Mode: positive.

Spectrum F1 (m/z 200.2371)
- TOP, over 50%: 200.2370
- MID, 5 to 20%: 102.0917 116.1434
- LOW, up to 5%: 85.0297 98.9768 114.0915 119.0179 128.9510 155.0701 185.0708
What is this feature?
Tentative composition C13H30N+. tR 29 s.

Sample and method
Organism or sample type: Homo sapiens
Acquired on: Q Exactive
Preparation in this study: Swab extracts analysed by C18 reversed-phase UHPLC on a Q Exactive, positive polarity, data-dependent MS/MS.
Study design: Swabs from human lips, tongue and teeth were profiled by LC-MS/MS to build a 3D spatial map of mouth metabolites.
Material: mouth swab
Method: C18 RP-UHPLC, Q Exactive, positive mode
Study: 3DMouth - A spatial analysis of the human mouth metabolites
